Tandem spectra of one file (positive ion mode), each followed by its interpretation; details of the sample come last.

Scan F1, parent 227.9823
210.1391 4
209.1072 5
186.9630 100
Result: Likely inorganic or metal-containing ion. This scan alone may not settle the call. Estimated probability 0.78. RT = 7.8 min CE 35.

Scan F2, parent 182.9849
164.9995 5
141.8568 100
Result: Likely inorganic or metal-containing ion. Estimated probability 0.65. The spectrum may be mixed. RT = 7.8 min CE 35.

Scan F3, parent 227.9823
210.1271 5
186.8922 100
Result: Likely inorganic or metal-containing ion. This scan alone may not settle the call. Estimated probability 0.78. RT = 7.8 min CE 35.

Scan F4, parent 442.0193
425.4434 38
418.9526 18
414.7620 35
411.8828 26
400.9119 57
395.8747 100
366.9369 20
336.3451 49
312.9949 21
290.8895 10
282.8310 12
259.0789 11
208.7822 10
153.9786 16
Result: Likely inorganic or metal-containing ion. Estimated probability 0.65. The spectrum may be mixed. RT = 7.9 min CE 35.

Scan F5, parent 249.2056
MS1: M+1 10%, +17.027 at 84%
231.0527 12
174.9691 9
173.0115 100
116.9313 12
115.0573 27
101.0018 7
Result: Composition C13H29O4+; not identified further. This scan alone may not settle the call. Some main peaks are unassigned, so the spectrum may be mixed. RT = 8.1 min CE 35.

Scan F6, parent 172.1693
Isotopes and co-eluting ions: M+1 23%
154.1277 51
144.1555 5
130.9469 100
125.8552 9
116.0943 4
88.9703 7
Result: Tentative composition C10H22NO+. Some main peaks are unassigned, so the spectrum may be mixed. RT = 8.1 min CE 35.

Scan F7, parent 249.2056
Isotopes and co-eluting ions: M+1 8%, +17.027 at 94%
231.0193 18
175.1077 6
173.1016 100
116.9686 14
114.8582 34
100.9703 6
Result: Composition C13H29O4+; not identified further. This scan alone may not settle the call. Some main peaks are unassigned, so the spectrum may be mixed. RT = 8.1 min CE 35.

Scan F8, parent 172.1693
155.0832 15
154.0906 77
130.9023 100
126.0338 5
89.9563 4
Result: Tentative composition C10H22NO+. Some main peaks are unassigned, so the spectrum may be mixed. The spectrum may be mixed. RT = 8.2 min CE 35.

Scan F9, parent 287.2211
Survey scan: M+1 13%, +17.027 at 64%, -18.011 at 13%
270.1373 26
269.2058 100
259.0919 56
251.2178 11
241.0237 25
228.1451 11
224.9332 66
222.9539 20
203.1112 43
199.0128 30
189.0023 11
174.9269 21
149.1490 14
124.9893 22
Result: Tentative composition C16H31O4+. Some main peaks are unassigned, so the spectrum may be mixed. RT = 8.2 min CE 35.

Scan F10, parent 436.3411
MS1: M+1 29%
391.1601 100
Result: Tentative composition C26H46NO4+. This scan alone may not settle the call. Some main peaks are unassigned, so the spectrum may be mixed. RT = 8.2 min CE 35.

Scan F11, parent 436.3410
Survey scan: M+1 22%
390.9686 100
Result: Tentative composition C26H46NO4+. This scan alone may not settle the call. Some main peaks are unassigned, so the spectrum may be mixed. RT = 8.2 min CE 35.

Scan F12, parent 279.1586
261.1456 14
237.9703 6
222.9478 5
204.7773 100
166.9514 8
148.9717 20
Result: Tentative composition C16H23O4+. This scan alone may not settle the call. Some main peaks are unassigned, so the spectrum may be mixed. RT = 8.3 min CE 35.

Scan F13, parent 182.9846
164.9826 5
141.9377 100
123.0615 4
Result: Likely inorganic or metal-containing ion. Estimated probability 0.65. RT = 8.3 min CE 35.

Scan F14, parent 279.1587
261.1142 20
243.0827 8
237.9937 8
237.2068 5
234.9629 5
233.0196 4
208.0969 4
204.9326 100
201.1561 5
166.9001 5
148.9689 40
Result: Tentative composition C16H23O4+. This scan alone may not settle the call. Some main peaks are unassigned, so the spectrum may be mixed. RT = 8.3 min CE 35.

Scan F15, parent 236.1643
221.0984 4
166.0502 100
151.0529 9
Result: Tentative composition C14H22NO2+. Some main peaks are unassigned, so the spectrum may be mixed. RT = 8.4 min CE 35.

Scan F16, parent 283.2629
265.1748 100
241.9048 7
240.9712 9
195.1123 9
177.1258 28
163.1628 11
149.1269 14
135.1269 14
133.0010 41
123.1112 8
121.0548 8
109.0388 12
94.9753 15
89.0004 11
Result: Tentative composition C18H35O2+. Some main peaks are unassigned, so the spectrum may be mixed. RT = 8.4 min CE 35.

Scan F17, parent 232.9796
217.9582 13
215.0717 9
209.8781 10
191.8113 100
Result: Likely inorganic or metal-containing ion. Estimated probability 0.80. RT = 8.5 min CE 35.

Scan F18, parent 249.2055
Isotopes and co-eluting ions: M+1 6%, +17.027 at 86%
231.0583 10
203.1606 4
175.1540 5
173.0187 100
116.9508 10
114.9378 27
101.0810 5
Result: Composition C13H29O4+; not identified further. This scan alone may not settle the call. Some main peaks are unassigned, so the spectrum may be mixed. RT = 8.5 min CE 35.

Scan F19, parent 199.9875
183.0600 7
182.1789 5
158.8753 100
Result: Likely inorganic or metal-containing ion. Estimated probability 0.80. The spectrum may be mixed. RT = 8.5 min CE 35.

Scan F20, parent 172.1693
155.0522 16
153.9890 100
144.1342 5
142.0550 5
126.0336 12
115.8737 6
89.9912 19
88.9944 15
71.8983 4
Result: Tentative composition C10H22NO+. This scan alone may not settle the call. Some main peaks are unassigned, so the spectrum may be mixed. The spectrum may be mixed. RT = 8.5 min CE 35.

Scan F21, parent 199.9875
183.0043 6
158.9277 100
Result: Likely inorganic or metal-containing ion. This scan alone may not settle the call. Estimated probability 0.78. The spectrum may be mixed. RT = 8.5 min CE 35.

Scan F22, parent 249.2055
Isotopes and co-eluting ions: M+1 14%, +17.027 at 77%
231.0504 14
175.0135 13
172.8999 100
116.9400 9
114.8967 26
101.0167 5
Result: Composition C13H29O4+; not identified further. This scan alone may not settle the call. Some main peaks are unassigned, so the spectrum may be mixed. RT = 8.6 min CE 35.

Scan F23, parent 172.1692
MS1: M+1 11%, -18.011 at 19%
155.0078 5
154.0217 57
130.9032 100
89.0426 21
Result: Tentative composition C10H22NO+. Some main peaks are unassigned, so the spectrum may be mixed. RT = 8.6 min CE 35.

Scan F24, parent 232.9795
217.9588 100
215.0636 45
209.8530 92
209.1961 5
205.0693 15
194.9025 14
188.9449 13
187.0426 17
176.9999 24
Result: Likely inorganic or metal-containing ion. This scan alone may not settle the call. Estimated probability 0.78. RT = 8.6 min CE 35.

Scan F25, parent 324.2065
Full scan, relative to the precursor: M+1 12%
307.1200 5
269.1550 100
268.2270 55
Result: Tentative composition C20H26N3O+. This scan alone may not settle the call. Some main peaks are unassigned, so the spectrum may be mixed. RT = 8.7 min CE 35.

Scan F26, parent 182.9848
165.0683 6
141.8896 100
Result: Likely inorganic or metal-containing ion. Estimated probability 0.65. RT = 8.8 min CE 35.

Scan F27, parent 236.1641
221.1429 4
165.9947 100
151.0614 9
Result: Tentative composition C14H22NO2+. Some main peaks are unassigned, so the spectrum may be mixed. RT = 8.8 min CE 35.

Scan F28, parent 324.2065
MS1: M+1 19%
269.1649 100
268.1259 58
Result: Tentative composition C20H26N3O+. Estimated probability 0.78. RT = 8.8 min CE 35.
Peaks:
m/z 269.1649 C17H21N2O+

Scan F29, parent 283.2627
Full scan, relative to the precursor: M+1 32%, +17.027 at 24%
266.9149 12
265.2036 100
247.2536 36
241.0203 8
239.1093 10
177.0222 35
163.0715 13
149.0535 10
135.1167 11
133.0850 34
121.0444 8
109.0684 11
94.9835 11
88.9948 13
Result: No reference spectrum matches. No formula scored well. RT = 8.8 min CE 35.

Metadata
Listed for the study as a whole: Petroselinum crispum, blank sample
Acquired on: LTQ-FT (Thermo Fisher Scientific)
Sample: tissue: shoot; organism: Petroselinum crispum; treatment: greenhouse grown
Data set: LC-MS analysis of parsley
